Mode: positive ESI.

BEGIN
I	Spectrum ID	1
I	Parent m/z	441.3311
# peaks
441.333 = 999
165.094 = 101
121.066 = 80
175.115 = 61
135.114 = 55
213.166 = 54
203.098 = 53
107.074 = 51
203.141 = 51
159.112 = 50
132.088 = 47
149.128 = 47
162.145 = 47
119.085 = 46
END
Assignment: Ion formula probably C27H46NaO3+. This scan alone may not settle the call. tR 5.4 min.

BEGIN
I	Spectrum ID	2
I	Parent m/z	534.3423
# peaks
383.330 = 999
365.322 = 705 "C24H45S+"
253.195 = 433 "C19H25+"
399.324 = 297
366.325 = 277
401.340 = 257 "C24H49O2S+"
215.178 = 214 "C16H23+"
255.214 = 213 "C16H31S+"
384.315 = 212
417.327 = 209
227.179 = 185 "C17H23+"
381.319 = 180 "C24H45OS+"
201.163 = 163 "C15H21+"
283.241 = 160 "C21H31+"
END
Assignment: The ion is C27H52NO7S+. Likely class: Steroids and steroid derivatives. This scan alone may not settle the call. Estimated probability 0.96. tR 5.5 min.

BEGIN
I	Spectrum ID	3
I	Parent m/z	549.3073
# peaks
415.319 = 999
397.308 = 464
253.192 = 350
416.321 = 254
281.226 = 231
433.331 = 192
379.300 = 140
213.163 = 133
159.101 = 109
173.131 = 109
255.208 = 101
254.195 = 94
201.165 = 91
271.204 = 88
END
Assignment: Ion C27H49O9S+, likely [M+H]+ of C27H48O9S; structure open. Much of the strong signal is not assigned to this ion. tR 5.5 min.

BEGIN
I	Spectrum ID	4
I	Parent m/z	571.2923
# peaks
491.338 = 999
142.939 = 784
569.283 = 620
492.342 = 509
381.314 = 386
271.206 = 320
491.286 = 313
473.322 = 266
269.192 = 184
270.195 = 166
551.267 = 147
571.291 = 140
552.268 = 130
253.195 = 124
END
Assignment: The ion is C27H48NaO9S+. This scan alone may not settle the call. tR 5.6 min.

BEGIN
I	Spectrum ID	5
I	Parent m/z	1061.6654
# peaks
495.311 = 999
477.303 = 438
397.344 = 371 "C28H45O+"
415.354 = 322 "C28H47O2+"
496.314 = 314
379.334 = 236 "C28H43+"
478.305 = 139
398.347 = 105
416.359 = 88
497.310 = 81
237.080 = 78 "C9H17O5S+"
380.336 = 65
531.336 = 40
255.206 = 36
END
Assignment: Ion C56H101O14S2+, likely [2M+H]+ of C28H50O7S; structure open. Another ion of the same compound would help confirm this. Estimated probability 0.78. tR 5.6 min.

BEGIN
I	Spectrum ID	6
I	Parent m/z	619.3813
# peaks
443.347 = 999 "C27H48NaO3+"
199.020 = 878 "C6H8NaO6+"
619.382 = 669 "precursor"
540.005 = 515
217.031 = 488 "C6H10NaO7+"
461.358 = 335
444.351 = 326
558.014 = 164
477.990 = 163
462.363 = 149
475.995 = 140
455.984 = 117
485.360 = 105
389.262 = 103 "C22H38NaO4+"
END
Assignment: Ion formula probably C33H56NaO9+. Estimated probability 0.62. tR 5.7 min.

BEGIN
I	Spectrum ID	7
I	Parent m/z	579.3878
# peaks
367.333 = 999 "C27H43+"
141.018 = 464 "C6H5O4+"
255.210 = 420 "C19H27+"
368.340 = 378
201.162 = 339 "C15H21+"
215.174 = 319
385.345 = 248 "C27H45O+"
203.176 = 209
189.164 = 185 "C14H21+"
285.258 = 155 "C21H33+"
147.117 = 152 "C11H15+"
109.096 = 148
229.192 = 144
159.117 = 135 "C12H15+"
END
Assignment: The ion is C33H55O8+. Likely class: Steroids and steroid derivatives. This scan alone may not settle the call. Estimated probability 0.97. tR 5.8 min.

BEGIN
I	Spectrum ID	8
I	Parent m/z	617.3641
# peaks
199.019 = 999
441.333 = 460 "C27H46NaO3+"
459.344 = 452
439.316 = 184 "C27H44NaO3+"
442.333 = 143
460.347 = 136
181.010 = 105 "C6H6NaO5+"
440.318 = 94
217.030 = 93
200.026 = 88
617.363 = 56 "precursor"
443.351 = 52
540.003 = 52
162.999 = 36
END
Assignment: Ion C33H54NaO9+, likely [M+Na]+ of C33H54O9; structure open. Likely class: Steroids and steroid derivatives. Estimated probability 0.84. tR 5.9 min.

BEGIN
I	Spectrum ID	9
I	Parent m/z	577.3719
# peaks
383.328 = 999 "C27H43O+"
365.316 = 430
401.340 = 402 "C27H45O2+"
255.211 = 390 "C19H27+"
203.179 = 328 "C15H23+"
161.133 = 277 "C12H17+"
271.203 = 264 "C19H27O+"
384.321 = 237
201.162 = 222 "C15H21+"
187.147 = 216 "C14H19+"
147.114 = 197
213.162 = 191 "C16H21+"
109.098 = 185
149.131 = 181 "C11H17+"
END
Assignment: Ion formula probably C33H53O8+. Likely class: Steroids and steroid derivatives. Estimated probability 0.88. tR 5.9 min.
Chance of each structure for C33H52O8 [M+H]+: 14% calcidiol 3-O-(beta-glucuronide), C=C1CCC(OC2OC(C(=O)O)C(O)C(O)C2O)CC1=CC=C1CCCC2(C)C1CCC2C(C)CCCC(C)(C)O | 7% calcidiol 25-O-(beta-glucuronide), C=C1CCC(O)CC1=CC=C1CCCC2(C)C1CCC2C(C)CCCC(C)(C)OC1OC(C(=O)O)C(O)C(O)C1O | 79% none of these

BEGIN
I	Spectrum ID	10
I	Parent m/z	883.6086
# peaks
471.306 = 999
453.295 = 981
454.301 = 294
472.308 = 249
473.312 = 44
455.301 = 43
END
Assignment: Tentatively CC(CCCC(C)C1CCC2C3C(O)CC4=CC(=O)CCC4(C)C3CCC12C)C(=O)O (C27H42O4, [2M+Na]+). Another ion of the same compound would help confirm this. Estimated probability 0.61. tR 5.9 min.

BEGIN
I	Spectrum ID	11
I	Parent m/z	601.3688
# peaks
199.019 = 999 "C6H8NaO6+"
601.369 = 278 "precursor"
217.028 = 218
275.120 = 136
181.010 = 79 "C6H6NaO5+"
200.026 = 72
162.994 = 51
149.021 = 42 "C6H6NaO3+"
157.012 = 36
368.338 = 35
182.018 = 28
147.115 = 26
165.090 = 25
429.242 = 24
END
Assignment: Ion formula probably C33H54NaO8+. Estimated probability 0.57. tR 6.0 min.

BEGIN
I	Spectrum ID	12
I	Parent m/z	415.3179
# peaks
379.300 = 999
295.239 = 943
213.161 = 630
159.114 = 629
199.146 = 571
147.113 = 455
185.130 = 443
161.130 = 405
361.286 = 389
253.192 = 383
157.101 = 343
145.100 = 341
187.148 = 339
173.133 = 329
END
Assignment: The ion is C27H43O3+. This scan alone may not settle the call. Much of the strong signal is not assigned to this ion. tR 6.0 min.

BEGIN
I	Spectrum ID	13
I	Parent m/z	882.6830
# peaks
455.312 = 999 "C29H43O4+"
397.308 = 519 "C27H41O2+"
379.298 = 463 "C27H39O+"
453.294 = 459
398.314 = 172
380.301 = 117
415.322 = 115 "C27H43O3+"
454.297 = 90
361.290 = 76 "C27H37+"
433.329 = 75 "C27H45O4+"
450.350 = 44
416.324 = 42
473.323 = 33
471.308 = 33
END
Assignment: Ion C54H92NO8+, likely [2M+NH4]+ of C27H44O4; structure open. Likely class: Steroids and steroid derivatives. Another ion of the same compound would help confirm this. Estimated probability 0.83. tR 6.0 min.

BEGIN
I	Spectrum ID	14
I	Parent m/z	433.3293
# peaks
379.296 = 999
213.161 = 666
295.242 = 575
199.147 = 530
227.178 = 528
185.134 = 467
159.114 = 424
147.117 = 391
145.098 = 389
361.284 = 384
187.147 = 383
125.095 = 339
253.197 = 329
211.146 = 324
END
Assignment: The ion is C27H45O4+. tR 6.1 min.

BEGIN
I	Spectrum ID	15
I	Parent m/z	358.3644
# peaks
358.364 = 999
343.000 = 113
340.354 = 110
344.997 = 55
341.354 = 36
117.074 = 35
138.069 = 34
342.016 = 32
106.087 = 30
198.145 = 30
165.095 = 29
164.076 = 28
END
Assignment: The ion is C22H48NO2+. This scan alone may not settle the call. tR 6.1 min.

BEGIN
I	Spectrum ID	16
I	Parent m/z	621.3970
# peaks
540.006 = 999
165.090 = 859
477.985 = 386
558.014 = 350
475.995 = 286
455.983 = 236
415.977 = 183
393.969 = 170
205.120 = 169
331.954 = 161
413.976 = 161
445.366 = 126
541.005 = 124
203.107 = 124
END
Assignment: Ion formula probably C35H57O9+. This scan alone may not settle the call. Much of the strong signal is not assigned to this ion. tR 6.5 min.

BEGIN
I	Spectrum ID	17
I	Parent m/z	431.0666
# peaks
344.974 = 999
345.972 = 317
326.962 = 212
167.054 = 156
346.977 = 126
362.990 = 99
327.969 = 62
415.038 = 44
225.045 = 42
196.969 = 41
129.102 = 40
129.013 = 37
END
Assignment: Reads as inorganic or metal-containing ion. Estimated probability 0.80. tR 6.9 min.

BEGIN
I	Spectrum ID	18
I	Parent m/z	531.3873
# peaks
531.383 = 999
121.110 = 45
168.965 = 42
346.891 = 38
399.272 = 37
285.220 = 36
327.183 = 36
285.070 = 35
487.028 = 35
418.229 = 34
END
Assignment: Ion formula probably C27H56NaO8+. Another ion of the same compound would help confirm this. tR 6.9 min.

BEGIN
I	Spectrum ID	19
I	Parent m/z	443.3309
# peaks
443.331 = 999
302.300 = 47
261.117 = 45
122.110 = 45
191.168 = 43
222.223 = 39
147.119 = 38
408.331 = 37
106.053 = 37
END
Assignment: Ion formula probably C29H45O3+. The selected precursor is its M+2 isotope peak. tR 6.9 min.

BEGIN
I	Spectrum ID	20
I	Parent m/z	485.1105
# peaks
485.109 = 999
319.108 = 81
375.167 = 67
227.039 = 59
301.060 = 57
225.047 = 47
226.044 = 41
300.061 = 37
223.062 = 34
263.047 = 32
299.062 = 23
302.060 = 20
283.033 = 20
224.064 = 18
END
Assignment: Ion formula probably C23H21F3N2NaO3S+. Another ion of the same compound would help confirm this. Estimated probability 0.70. tR 7.1 min.

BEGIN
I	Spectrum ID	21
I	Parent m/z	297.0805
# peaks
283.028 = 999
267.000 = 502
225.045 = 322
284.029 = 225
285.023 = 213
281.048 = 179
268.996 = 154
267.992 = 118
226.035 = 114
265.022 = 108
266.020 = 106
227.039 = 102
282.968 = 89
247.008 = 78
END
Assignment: Ion formula probably C14H12F3N2O2+. This scan alone may not settle the call. Much of the strong signal is not assigned to this ion. tR 7.1 min.

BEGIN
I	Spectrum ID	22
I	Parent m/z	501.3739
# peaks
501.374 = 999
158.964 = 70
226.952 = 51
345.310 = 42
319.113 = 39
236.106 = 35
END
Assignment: Ion formula probably C32H51O4+. The selected precursor is its M+2 isotope peak. tR 7.2 min.

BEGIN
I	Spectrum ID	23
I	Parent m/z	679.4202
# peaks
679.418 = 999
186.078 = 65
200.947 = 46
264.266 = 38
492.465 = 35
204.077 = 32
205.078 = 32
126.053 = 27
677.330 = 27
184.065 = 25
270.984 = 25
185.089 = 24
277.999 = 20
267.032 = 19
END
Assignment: Ion formula probably C39H60NaO8+. This scan alone may not settle the call. tR 7.4 min.

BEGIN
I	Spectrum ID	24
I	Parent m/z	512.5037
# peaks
256.262 = 999 "C16H34NO+"
283.261 = 746 "C18H35O2+"
512.501 = 305 "precursor"
257.260 = 151
284.268 = 102
274.279 = 93
285.275 = 53
256.204 = 47
283.195 = 43
102.087 = 42
284.241 = 35
258.258 = 34
311.296 = 29
111.125 = 27
END
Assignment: The ion is C32H66NO3+. This scan alone may not settle the call. Estimated probability 0.96. tR 7.5 min.

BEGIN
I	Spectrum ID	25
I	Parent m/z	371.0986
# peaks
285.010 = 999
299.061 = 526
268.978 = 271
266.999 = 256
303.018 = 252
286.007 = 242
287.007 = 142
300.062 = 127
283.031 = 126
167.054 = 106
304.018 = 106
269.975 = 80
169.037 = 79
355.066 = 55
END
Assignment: Reads as siloxane background ion. Estimated probability 0.95. tR 7.7 min.

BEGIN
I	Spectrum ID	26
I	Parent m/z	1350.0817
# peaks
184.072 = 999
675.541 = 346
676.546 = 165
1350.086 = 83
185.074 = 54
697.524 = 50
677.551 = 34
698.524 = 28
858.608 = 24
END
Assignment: Ion formula probably C74H151N4O12P2+. Estimated probability 0.74. tR 7.9 min.

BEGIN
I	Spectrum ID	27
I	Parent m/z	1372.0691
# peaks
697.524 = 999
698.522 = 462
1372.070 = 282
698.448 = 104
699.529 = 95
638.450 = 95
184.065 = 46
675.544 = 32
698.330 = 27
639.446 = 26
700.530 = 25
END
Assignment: Ion formula probably C74H150N4NaO12P2+. Another ion of the same compound would help confirm this. Much of the strong signal is not assigned to this ion. tR 8.0 min.

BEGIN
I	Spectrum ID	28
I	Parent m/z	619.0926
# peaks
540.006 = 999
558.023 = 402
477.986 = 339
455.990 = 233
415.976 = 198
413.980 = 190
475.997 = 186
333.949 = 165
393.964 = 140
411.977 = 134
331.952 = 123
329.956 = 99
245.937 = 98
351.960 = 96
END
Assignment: Reads as inorganic or metal-containing ion. This scan alone may not settle the call. Estimated probability 0.78. tR 8.1 min.

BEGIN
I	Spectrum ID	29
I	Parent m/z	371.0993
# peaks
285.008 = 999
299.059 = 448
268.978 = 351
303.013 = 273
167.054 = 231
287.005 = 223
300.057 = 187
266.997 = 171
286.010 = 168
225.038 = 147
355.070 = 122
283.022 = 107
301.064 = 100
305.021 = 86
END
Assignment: Reads as siloxane background ion. Estimated probability 0.95. tR 8.2 min.

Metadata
Source given for the study: animalia
Mass spectrometer: maXis
Preparation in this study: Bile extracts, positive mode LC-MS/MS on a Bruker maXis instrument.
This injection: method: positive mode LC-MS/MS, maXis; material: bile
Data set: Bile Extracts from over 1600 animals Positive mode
Tags: Bile Acids, Animals, Bile Salts
Repository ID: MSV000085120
